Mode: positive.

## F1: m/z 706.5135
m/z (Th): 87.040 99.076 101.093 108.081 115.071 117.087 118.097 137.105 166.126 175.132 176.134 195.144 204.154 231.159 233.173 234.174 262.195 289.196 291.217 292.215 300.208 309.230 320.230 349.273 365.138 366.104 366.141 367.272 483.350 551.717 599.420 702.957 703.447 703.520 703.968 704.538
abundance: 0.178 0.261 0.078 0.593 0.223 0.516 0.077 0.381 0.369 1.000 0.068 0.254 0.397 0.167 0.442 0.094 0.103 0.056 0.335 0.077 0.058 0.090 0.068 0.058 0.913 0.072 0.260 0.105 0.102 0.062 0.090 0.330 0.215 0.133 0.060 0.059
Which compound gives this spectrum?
Small ions: 118.097 C4H12N3O+, 108.081 C7H10N+. Retention 357 s.

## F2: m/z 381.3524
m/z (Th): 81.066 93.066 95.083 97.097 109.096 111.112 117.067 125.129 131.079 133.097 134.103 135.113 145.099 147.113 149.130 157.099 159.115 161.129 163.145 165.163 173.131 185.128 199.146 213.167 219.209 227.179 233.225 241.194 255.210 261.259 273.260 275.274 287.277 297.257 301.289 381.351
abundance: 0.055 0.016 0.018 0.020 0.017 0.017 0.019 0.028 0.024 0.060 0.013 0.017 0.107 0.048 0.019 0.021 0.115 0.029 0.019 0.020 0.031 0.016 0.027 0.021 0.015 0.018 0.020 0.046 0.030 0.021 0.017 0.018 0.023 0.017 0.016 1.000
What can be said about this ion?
Best ion formula, uncertain: C28H45+. A better scan would help confirm this. Retention 350 s.

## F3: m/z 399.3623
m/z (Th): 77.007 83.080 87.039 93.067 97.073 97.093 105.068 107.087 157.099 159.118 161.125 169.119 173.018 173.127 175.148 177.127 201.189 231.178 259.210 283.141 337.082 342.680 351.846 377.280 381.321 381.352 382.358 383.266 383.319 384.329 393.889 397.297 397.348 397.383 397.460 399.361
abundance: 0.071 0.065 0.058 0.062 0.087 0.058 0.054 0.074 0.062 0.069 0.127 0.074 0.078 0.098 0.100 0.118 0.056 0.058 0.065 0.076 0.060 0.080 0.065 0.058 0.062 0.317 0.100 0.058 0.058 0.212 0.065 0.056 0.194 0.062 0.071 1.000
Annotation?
Best ion formula, uncertain: C28H47O+. Retention 351 s.

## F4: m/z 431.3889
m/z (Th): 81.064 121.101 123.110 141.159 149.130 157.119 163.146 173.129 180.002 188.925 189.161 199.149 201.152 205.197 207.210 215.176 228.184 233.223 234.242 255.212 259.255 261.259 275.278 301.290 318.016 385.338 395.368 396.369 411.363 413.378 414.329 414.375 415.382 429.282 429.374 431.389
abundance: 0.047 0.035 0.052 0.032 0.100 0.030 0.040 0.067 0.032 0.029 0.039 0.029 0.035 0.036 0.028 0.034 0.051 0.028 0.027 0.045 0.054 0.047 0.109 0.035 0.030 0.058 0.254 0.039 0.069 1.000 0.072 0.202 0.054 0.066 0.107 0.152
label: - - - - [C11H17+] - - - - - - - - - - - - - - - - [C19H33+] - - - - [C29H47+ (loss of 2 H2O)] - - [C29H49O+ (loss of H2O)] - - - - - [C29H51O2+ precursor]
What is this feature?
Best ion formula, uncertain: C29H51O2+. (p = 0.82). Retention 341 s.

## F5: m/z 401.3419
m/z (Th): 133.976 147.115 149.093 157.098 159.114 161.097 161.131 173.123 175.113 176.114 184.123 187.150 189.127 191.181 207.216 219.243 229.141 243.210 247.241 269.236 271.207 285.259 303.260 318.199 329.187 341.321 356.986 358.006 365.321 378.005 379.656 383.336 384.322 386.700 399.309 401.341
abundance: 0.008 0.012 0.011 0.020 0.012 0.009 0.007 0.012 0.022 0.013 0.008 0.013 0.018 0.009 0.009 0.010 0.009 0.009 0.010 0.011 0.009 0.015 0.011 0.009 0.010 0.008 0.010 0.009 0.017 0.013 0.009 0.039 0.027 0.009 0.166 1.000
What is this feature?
Best ion formula, uncertain: C27H45O2+. Retention 347 s.

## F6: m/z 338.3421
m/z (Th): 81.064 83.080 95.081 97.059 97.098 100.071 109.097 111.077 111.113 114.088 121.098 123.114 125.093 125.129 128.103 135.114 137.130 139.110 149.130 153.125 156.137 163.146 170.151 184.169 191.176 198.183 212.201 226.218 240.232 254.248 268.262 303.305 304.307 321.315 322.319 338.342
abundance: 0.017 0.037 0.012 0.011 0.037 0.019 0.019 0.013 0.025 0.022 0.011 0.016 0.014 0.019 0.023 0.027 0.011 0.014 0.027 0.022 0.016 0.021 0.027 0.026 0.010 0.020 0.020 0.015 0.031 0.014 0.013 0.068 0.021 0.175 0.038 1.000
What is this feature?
Ion formula C22H44NO+; adduct and structure open. A better scan would help confirm this. Retention 356 s.

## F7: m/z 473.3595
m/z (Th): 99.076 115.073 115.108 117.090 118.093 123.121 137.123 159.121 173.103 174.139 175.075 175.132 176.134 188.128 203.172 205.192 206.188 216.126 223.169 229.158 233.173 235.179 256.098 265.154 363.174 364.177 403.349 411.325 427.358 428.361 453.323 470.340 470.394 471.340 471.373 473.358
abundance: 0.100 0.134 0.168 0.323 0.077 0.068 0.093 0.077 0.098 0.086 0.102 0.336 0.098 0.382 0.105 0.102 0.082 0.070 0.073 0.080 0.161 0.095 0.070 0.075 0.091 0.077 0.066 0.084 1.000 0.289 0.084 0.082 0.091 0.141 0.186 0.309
label: - [C6H11O2+] - [C6H13O2+] - - - - - - [C11H11O2+] [C9H19O3+] - - - [C15H25+] - - [C14H23O2+] [C16H21O+] [C12H25O4+] - - - - - - [C28H43O2+ (loss of C2H6O2)] [C29H47O2+ (loss of CH2O2)] - - - - - - [C30H49O4+ precursor]
Identity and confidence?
Best ion formula, uncertain: C30H49O4+. (p = 0.68). Retention 343 s.

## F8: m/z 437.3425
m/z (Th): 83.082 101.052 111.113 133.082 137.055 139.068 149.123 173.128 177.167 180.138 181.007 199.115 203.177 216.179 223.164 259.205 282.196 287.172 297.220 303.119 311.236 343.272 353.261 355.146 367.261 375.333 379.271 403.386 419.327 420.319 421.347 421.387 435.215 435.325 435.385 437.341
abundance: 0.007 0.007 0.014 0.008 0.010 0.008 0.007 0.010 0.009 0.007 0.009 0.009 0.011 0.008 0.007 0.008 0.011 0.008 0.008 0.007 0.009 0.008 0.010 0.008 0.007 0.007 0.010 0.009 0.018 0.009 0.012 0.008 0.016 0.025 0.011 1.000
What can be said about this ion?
Best ion formula, uncertain: C30H45O2+. A better scan would help confirm this. Retention 345 s.

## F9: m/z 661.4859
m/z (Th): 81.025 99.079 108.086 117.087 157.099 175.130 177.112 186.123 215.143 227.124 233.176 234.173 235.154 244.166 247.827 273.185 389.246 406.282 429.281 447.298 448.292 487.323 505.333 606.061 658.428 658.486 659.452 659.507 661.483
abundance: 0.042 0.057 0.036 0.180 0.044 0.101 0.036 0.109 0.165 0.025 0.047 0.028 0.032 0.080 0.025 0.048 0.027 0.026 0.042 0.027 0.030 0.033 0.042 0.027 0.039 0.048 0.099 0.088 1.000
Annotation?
Ion formula C34H70NaO10+; adduct and structure open. This ion alone may not settle the call. Retention 339 s.

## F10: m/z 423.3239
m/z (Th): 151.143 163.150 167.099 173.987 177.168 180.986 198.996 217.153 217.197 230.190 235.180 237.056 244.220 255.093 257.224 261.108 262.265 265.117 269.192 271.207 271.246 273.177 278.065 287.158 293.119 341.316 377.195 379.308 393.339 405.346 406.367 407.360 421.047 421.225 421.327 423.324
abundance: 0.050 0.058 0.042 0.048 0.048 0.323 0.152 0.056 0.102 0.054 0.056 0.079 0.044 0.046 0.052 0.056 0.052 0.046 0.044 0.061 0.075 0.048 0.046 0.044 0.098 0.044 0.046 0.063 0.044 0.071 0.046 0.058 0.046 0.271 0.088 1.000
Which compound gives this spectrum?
Best ion formula, uncertain: C27H44NaO2+. This ion alone may not settle the call. Retention 346 s.

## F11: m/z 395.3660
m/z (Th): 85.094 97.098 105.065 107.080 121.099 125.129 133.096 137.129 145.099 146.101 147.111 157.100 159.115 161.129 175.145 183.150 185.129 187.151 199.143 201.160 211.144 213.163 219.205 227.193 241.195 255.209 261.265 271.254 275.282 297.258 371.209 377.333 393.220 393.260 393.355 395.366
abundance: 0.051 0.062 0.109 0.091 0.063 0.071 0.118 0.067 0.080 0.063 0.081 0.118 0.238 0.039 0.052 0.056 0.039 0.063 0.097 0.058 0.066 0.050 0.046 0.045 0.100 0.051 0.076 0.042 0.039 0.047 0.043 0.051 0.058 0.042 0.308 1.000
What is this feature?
Best ion formula, uncertain: C29H47+. A better scan would help confirm this. Retention 341 s.

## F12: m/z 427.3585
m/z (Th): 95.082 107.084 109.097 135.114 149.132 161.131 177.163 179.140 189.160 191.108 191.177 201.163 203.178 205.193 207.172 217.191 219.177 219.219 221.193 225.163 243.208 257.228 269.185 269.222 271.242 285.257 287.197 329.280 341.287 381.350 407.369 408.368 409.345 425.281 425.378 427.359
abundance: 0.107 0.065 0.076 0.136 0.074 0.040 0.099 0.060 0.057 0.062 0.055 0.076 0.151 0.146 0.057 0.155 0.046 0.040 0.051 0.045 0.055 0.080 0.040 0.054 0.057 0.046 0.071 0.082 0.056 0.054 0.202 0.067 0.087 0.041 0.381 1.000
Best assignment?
Ion C29H47O2+, likely [M+H]+ of C29H46O2; structure open. Retention 354 s.

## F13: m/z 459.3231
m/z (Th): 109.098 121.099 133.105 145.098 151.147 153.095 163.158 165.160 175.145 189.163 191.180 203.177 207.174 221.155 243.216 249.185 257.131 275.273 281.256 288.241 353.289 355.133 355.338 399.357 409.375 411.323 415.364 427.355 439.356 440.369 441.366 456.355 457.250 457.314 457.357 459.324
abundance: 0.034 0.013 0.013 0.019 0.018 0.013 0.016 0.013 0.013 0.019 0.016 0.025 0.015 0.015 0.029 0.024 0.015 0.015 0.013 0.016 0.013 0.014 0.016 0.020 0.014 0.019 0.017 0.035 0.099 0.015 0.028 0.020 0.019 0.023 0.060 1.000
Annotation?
Best ion formula, uncertain: C30H44NaO2+. This ion alone may not settle the call. Retention 345 s.

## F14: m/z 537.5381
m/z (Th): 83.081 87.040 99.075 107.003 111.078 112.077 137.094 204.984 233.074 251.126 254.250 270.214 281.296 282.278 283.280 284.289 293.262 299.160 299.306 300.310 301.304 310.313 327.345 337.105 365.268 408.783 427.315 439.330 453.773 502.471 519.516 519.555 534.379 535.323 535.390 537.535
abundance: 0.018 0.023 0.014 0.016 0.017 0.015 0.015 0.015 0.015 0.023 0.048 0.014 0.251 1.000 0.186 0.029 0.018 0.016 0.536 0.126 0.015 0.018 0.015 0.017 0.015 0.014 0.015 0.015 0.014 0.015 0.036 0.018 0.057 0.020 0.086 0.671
label: - - - - - - - - - - - - [C18H37N2+] [C18H36NO+] - - - - [C18H39N2O+] - - - - - - - - - - - - - - - - [C34H69N2O2+ precursor]
What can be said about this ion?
[M+H]+ of C34H68N2O2; a weak lead is N-[2-(hexadecanoylamino)ethyl]hexadecanamide, CCCCCCCCCCCCCCCC(=O)NCCNC(=O)CCCCCCCCCCCCCCC or something close to it. Class: Fatty Acyls. A better scan would help confirm this. (p = 0.62). Retention 363 s.
Chance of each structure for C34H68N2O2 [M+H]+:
- N-[2-(hexadecanoylamino)ethyl]hexadecanamide, CCCCCCCCCCCCCCCC(=O)NCCNC(=O)CCCCCCCCCCCCCCC (62%)
- other (38%)

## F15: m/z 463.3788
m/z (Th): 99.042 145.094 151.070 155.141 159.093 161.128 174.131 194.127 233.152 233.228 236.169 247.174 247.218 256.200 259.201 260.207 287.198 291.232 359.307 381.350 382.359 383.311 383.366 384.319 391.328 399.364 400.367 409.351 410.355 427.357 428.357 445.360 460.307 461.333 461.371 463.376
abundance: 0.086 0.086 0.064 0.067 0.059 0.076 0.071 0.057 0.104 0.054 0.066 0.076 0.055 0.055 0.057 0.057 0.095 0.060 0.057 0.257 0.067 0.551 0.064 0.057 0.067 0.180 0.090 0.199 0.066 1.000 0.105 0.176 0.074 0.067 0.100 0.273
label: - - - [C10H19O+] - - - - [C15H21O2+] [C17H29+] - - - - - - - [C19H31O2+] - [C28H45+ (loss of CH6O4)] - [C23H43O4+ (loss of C6H8)] [C28H47+ (loss of CH4O4)] - - [C28H47O+ (loss of CH2O2 + H2O)] - - - [C29H47O2+ (loss of 2 H2O)] - - - - - -
What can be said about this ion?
Best ion formula, uncertain: C29H51O4+. (p = 0.76). Retention 347 s.

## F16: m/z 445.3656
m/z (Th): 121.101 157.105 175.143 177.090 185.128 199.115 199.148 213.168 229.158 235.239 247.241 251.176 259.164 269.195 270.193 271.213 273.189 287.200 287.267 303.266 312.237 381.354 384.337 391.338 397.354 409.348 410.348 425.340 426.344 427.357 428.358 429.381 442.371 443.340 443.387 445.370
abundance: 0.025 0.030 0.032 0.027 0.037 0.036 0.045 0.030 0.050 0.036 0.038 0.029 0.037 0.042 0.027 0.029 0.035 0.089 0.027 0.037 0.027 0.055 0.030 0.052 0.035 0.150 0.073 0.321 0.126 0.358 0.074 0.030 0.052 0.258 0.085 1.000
label: [C9H13+] - - [C11H13O2+] - - [C15H19+] - [C16H21O+] [C17H31+] [C18H31+] - - - - - - [C19H27O2+] - [C21H35O+] - [C28H45+ (loss of CH2O2 + H2O)] - [C29H43+ (loss of 3 H2O)] - [C29H45O+ (loss of 2 H2O)] - - - [C29H47O2+ (loss of H2O)] - - - - - [C29H49O3+ precursor]
What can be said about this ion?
Best ion formula, uncertain: C29H49O3+. (p = 0.83). Retention 342 s.
Chance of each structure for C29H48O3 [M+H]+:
- 23-methylergosta-7, 22-diene-3beta, 5alpha, 6beta-triol, CC(=CC(C)C1CCC2C3=CC(O)C4(O)CC(O)CCC4(C)C3CCC21C)C(C)C(C)C (6%)
- globosterol, CC(C)C(C)CC=CC(C)C1CCC2C3=CC(O)C4(O)CC(O)CCC4(C)C3CCC21C (4%)
- 24-ethylcholesta-7,22E-diene-3beta,5alpha,6beta-triol, CCC(C=CC(C)C1CCC2C3=CC(O)C4(O)CC(O)CCC4(C)C3CCC21C)C(C)C (4%)
- other (86%)

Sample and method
Source: Homo sapiens
Mass spectrometer: maXis
Study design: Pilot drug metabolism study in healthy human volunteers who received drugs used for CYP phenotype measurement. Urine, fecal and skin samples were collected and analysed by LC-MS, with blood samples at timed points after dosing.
Clinical group: healthy
Material: skin
Study: DrugMetabolism
Keywords: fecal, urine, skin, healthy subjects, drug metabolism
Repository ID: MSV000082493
